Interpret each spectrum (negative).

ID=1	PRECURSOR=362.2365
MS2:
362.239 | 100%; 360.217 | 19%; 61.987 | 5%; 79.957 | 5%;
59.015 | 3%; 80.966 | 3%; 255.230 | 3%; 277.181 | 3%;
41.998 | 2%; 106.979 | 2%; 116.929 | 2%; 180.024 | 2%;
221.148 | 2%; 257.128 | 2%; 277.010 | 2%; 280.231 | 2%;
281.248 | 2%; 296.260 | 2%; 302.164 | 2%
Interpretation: Best ion formula, uncertain: C18H36NO4S-. This scan alone may not settle the call. It comes off at 0.7 min.

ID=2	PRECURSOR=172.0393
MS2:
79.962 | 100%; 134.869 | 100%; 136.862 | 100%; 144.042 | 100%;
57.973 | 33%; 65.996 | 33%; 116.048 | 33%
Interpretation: Ion formula C10H6NO2-; adduct and structure open. This scan alone may not settle the call. Some main peaks are unassigned, so the spectrum may be mixed. The spectrum may be mixed. It comes off at 0.7 min.

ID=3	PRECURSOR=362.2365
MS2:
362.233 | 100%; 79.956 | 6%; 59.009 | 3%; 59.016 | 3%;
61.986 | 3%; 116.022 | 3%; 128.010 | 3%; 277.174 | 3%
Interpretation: Best ion formula, uncertain: C18H36NO4S-. This scan alone may not settle the call. It comes off at 0.7 min.

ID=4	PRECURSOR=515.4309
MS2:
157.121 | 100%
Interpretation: Best ion formula, uncertain: C30H59O6-. This scan alone may not settle the call. Some main peaks are unassigned, so the spectrum may be mixed. It comes off at 0.7 min.

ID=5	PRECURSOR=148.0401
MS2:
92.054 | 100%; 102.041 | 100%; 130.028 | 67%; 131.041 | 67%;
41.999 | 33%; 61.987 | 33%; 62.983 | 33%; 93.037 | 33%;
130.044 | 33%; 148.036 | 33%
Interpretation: Ion formula C8H6NO2-; adduct and structure open. Some main peaks are unassigned, so the spectrum may be mixed. It comes off at 0.7 min.

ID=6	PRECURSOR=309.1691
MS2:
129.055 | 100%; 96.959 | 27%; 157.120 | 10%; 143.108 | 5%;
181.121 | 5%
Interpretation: C17H25O5-; most likely C17H26O5 as [M-H]-. No structure assigned. This scan alone may not settle the call. It comes off at 0.8 min.
Fragment ions: 129.055 C6H9O3-; 143.108 C8H15O2-

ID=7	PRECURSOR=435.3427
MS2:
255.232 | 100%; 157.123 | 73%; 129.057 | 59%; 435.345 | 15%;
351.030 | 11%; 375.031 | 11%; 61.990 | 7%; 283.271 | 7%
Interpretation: Candidate ion formulas, none certain: C22H47N2O6- 0.29. The spectrum may be mixed. It comes off at 0.8 min.

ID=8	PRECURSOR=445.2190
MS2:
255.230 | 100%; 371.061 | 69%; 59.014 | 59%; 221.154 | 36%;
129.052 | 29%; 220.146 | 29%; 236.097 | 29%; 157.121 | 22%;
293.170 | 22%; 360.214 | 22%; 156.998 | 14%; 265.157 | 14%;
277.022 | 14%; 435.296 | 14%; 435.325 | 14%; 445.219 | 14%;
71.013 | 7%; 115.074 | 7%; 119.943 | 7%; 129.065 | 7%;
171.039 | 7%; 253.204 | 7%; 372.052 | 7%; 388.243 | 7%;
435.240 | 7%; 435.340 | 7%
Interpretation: By mass alone: 71.013 C3H3O2-, 59.014 C2H3O2-. The spectrum may be mixed. It comes off at 0.8 min.

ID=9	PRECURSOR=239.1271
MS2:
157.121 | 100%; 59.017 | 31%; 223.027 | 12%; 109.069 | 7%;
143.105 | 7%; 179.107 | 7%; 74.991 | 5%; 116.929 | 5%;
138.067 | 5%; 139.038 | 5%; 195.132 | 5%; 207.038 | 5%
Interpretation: Best ion formula, uncertain: C11H20NaO4-. This ion alone may not settle the call. It comes off at 0.8 min.

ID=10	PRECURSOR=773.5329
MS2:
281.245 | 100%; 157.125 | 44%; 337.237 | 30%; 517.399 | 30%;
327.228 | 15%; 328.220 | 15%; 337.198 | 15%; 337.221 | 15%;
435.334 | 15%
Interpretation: Best ion formula, uncertain: C42H78O10P-. It comes off at 0.8 min.
Fragment ions: 157.125 C9H17O2-; 327.228 C15H36O5P-; 337.198 C26H25-; 337.221 C16H33O7-; 337.237 C20H33O4-; 435.334 C23H47O7-; 517.399 C29H58O5P-

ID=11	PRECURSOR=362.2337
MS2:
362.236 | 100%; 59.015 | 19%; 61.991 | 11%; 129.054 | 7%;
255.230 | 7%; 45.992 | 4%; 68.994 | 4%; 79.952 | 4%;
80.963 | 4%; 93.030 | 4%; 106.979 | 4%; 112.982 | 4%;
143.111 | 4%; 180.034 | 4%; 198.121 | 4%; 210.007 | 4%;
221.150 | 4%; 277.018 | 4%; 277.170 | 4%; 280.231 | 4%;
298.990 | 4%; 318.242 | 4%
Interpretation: Best ion formula, uncertain: C18H36NO4S-. This scan alone may not settle the call. It comes off at 0.8 min.

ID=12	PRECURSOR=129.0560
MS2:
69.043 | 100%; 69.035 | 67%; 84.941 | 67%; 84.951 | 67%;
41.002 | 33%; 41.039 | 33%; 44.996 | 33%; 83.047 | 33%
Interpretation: Best ion formula, uncertain: C6H9O3-. Some main peaks are unassigned, so the spectrum may be mixed. It comes off at 0.8 min.

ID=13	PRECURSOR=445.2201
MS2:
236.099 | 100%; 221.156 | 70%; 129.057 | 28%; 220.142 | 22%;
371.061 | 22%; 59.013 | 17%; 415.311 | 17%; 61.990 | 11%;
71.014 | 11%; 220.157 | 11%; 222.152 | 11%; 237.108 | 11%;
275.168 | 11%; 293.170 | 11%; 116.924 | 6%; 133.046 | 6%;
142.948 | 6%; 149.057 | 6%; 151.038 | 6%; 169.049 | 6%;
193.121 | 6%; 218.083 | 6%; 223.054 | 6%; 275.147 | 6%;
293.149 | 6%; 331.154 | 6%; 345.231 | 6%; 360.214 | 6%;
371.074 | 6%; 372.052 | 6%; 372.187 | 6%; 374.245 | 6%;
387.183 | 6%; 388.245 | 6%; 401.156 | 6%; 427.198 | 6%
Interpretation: By mass alone: 71.014 C3H3O2-, 59.013 C2H3O2-. It comes off at 0.8 min.

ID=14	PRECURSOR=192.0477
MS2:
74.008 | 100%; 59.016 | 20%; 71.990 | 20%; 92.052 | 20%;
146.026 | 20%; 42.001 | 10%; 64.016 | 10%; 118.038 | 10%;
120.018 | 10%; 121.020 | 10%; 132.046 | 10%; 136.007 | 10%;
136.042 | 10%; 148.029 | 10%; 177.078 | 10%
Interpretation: Unknown. It comes off at 0.8 min.

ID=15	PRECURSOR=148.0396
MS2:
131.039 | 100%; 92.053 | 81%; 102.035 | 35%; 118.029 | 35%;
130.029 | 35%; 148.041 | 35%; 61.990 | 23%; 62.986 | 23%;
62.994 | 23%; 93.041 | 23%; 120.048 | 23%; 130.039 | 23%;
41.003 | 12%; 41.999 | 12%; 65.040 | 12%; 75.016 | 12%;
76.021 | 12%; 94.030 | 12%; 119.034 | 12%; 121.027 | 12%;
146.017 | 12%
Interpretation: Ion formula C8H6NO2-; adduct and structure open. It comes off at 0.9 min.

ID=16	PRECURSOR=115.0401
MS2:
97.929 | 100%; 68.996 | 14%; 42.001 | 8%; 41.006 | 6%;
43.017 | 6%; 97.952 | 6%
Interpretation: C5H7O3-; most likely C5H8O3 as [M-H]-. No structure assigned. Some main peaks are unassigned, so the spectrum may be mixed. It comes off at 0.9 min.

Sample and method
Organism or sample type: Homo sapiens
Mass spectrometer: ABI Sciex 6600 TripleTOF
Preparation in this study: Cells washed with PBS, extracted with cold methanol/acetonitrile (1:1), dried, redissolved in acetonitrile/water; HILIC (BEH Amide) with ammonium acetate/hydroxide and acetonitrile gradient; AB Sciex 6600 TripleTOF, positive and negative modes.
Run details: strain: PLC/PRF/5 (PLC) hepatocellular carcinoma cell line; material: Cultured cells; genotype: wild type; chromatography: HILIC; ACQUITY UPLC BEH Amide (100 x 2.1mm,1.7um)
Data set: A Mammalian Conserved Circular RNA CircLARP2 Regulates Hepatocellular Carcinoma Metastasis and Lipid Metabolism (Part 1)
